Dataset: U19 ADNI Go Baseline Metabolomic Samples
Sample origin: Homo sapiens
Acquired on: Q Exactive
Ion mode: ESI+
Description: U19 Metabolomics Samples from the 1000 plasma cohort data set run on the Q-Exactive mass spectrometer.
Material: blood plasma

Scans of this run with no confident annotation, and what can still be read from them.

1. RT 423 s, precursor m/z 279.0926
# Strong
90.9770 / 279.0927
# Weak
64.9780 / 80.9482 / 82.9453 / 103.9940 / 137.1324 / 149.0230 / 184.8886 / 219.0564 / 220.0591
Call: Ion formula probably C18H16OP+. This scan alone may not settle the call.

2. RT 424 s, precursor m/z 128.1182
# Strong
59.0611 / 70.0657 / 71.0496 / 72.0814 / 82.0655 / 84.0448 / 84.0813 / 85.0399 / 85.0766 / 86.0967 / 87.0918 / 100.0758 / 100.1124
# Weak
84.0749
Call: Ion formula probably C6H14N3+.

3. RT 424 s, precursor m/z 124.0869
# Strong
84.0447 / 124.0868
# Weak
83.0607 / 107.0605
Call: Ion formula probably C6H10N3+.

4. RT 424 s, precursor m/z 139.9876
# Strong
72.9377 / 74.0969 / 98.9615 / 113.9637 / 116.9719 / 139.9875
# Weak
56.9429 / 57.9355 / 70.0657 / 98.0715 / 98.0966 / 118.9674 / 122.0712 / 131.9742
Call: Reads as inorganic or metal-containing ion. Confidence 0.80.

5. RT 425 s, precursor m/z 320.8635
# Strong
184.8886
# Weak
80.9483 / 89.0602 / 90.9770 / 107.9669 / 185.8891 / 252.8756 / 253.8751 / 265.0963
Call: Reads as inorganic or metal-containing ion. Confidence 0.80.

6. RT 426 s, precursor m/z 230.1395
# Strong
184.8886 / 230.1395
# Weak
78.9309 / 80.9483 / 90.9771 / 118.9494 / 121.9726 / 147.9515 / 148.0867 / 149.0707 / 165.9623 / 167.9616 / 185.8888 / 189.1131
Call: Ion formula probably C12H16N5+. This spectrum alone may not be enough to confirm it.

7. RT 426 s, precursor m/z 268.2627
# Strong
57.0707 [C4H9+] / 60.0452 [C2H6NO+] / 69.0704 [C5H9+] / 80.9484 / 83.0860 [C6H11+] / 90.9770 / 184.8887 / 226.2525 [C15H32N+ (loss of C2H2O)] / 268.2632 [precursor]
# Weak
71.0862 [C5H11+] / 97.1016 [C7H13+] / 111.1172 [C8H15+] / 158.9638 / 200.8633
Call: Ion formula probably C17H34NO+. Confidence 0.80.
Structure candidates for C17H33NO [M+H]+, most likely first: N-[(E)-pentadec-2-enyl]acetamide, CCCCCCCCCCCCC=CCNC(C)=O: 37%; something else: 63%

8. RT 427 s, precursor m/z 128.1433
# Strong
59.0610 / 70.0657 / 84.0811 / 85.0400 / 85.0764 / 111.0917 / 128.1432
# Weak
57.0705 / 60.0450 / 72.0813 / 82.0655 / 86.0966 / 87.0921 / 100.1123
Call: C8H18N+; most likely C8H17N as [M+H]+. No structure assigned. Some main peaks are unassigned, so the spectrum may be mixed.
